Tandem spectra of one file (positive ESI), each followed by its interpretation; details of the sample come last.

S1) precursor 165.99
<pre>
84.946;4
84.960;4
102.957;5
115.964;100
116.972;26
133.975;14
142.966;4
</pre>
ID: Reads as inorganic or metal-containing ion. (p = 0.80). RT 418 s.

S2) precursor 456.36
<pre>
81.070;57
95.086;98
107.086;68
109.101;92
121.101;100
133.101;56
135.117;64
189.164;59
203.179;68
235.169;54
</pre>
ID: Small ions: 109.101 C8H13+, 107.086 C8H11+, 95.086 C7H11+, 81.070 C6H9+. RT 425 s.

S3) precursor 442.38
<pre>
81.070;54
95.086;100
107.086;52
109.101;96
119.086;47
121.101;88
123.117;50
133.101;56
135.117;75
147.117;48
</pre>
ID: Small ions: 119.086 C9H11+, 109.101 C8H13+, 107.086 C8H11+, 95.086 C7H11+, 81.070 C6H9+. RT 426 s.

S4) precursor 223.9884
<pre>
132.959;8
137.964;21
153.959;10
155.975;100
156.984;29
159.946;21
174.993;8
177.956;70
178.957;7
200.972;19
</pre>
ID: Reads as inorganic or metal-containing ion. (p = 0.80). RT 413 s.

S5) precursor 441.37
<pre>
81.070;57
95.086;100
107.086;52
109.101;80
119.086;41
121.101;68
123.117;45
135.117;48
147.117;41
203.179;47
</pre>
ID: Small ions: 119.086 C9H11+, 109.101 C8H13+, 107.086 C8H11+, 95.086 C7H11+, 81.070 C6H9+. RT 418 s.

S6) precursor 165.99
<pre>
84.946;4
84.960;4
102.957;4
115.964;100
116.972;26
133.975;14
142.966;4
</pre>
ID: Reads as inorganic or metal-containing ion. (p = 0.80). RT 424 s.

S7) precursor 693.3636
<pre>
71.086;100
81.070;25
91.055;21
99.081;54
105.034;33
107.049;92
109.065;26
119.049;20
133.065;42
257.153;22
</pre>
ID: Small ions: 109.065 C7H9O+, 107.049 C7H7O+, 99.081 C6H11O+, 91.055 C7H7+, 81.070 C6H9+, 71.086 C5H11+. Often a marker: 91.055 (benzyl or tropylium); isomers are possible. RT 418 s.

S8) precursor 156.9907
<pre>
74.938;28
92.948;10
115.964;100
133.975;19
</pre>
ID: Reads as inorganic or metal-containing ion. (p = 0.80). RT 417 s.

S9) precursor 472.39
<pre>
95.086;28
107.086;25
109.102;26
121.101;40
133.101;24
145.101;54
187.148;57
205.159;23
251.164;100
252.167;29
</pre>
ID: Small ions: 109.102 C8H13+, 107.086 C8H11+, 95.086 C7H11+. RT 421 s.

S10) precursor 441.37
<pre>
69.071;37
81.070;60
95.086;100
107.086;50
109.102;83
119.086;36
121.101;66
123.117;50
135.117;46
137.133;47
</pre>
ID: Small ions: 137.133 C10H17+, 119.086 C9H11+, 109.102 C8H13+, 107.086 C8H11+, 95.086 C7H11+, 81.070 C6H9+. RT 422 s.

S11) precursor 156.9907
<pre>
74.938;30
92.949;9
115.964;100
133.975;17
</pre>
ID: Reads as inorganic or metal-containing ion. (p = 0.80). RT 424 s.

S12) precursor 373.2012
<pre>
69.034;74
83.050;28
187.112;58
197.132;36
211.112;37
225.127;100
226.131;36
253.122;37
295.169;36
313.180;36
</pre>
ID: Small ions: 83.050 C5H7O+, 69.034 C4H5O+. RT 419 s.

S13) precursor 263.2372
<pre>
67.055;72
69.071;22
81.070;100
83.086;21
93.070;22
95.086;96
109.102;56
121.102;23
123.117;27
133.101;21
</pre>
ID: Small ions: 109.102 C8H13+, 95.086 C7H11+, 93.070 C7H9+, 83.086 C6H11+, 81.070 C6H9+. RT 420 s.

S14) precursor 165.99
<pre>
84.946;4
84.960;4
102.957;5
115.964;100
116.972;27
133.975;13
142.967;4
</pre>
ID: Reads as inorganic or metal-containing ion. (p = 0.80). RT 421 s.

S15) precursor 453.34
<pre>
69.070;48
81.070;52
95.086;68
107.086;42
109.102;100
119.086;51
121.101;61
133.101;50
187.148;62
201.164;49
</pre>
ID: Small ions: 119.086 C9H11+, 109.102 C8H13+, 107.086 C8H11+, 95.086 C7H11+, 81.070 C6H9+, 69.070 C5H9+. RT 426 s.

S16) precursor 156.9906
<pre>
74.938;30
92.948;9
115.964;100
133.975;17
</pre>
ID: Reads as inorganic or metal-containing ion. (p = 0.80). RT 414 s.

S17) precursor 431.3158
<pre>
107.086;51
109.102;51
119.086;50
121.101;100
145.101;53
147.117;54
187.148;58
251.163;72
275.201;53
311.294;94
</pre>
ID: Small ions: 119.086 C9H11+, 109.102 C8H13+, 107.086 C8H11+. RT 422 s.

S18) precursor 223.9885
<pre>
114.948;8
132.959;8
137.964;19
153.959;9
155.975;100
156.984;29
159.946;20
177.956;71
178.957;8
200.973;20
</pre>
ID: Reads as inorganic or metal-containing ion. (p = 0.80). RT 421 s.

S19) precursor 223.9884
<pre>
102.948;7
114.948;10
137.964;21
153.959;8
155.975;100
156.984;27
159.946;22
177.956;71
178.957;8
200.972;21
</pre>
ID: Reads as inorganic or metal-containing ion. (p = 0.80). RT 418 s.

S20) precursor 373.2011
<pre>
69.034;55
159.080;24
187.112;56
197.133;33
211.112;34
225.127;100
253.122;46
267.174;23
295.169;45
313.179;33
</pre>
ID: Small ions: 69.034 C4H5O+. RT 418 s.

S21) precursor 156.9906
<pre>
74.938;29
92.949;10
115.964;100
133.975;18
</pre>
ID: Reads as inorganic or metal-containing ion. (p = 0.80). RT 428 s.

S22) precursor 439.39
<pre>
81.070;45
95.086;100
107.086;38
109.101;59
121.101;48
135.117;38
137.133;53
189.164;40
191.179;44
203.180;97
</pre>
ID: Small ions: 137.133 C10H17+, 109.101 C8H13+, 107.086 C8H11+, 95.086 C7H11+, 81.070 C6H9+. RT 428 s.

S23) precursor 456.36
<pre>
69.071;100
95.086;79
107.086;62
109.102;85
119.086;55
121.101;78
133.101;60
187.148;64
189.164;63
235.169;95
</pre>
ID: Small ions: 119.086 C9H11+, 109.102 C8H13+, 107.086 C8H11+, 95.086 C7H11+. RT 422 s.

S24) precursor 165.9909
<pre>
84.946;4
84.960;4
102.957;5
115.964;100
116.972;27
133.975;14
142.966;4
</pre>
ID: Reads as inorganic or metal-containing ion. (p = 0.80). RT 428 s.

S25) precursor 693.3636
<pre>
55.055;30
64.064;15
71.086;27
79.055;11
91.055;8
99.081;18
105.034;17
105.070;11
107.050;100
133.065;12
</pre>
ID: Small ions: 107.050 C7H7O+, 105.070 C8H9+, 99.081 C6H11O+, 91.055 C7H7+, 79.055 C6H7+. RT 422 s.

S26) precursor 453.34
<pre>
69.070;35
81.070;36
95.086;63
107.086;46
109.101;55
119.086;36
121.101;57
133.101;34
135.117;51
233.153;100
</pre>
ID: Best ion formula, uncertain: C26H46NO5+. What was isolated is the M+1 isotope of that ion. (p = 0.73). RT 414 s.

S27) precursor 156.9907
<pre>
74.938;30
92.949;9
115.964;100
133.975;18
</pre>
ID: Reads as inorganic or metal-containing ion. (p = 0.80). RT 421 s.

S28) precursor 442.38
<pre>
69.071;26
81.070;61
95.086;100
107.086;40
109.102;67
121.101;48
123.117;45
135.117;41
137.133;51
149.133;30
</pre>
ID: Small ions: 149.133 C11H17+, 137.133 C10H17+, 109.102 C8H13+, 107.086 C8H11+, 95.086 C7H11+, 81.070 C6H9+. RT 419 s.

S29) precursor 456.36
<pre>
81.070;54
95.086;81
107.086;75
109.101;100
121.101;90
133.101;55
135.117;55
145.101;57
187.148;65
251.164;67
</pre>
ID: Small ions: 109.101 C8H13+, 107.086 C8H11+, 95.086 C7H11+, 81.070 C6H9+. RT 415 s.

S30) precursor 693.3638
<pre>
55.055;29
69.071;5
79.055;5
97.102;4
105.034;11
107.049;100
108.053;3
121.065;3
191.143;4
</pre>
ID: Small ions: 107.049 C7H7O+. RT 428 s.

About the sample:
Species: Euphorbiaceae
Acquired on: Q-Exactive Plus
Preparation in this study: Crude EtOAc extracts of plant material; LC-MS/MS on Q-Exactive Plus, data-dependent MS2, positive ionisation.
Material: plant crude extract
Setting: New Caledonia
Extract: ethyl acetate
Method: Q-Exactive Plus, ddMS2, positive mode
Dataset: New Caledonian Euphorbiaceae part2
Repository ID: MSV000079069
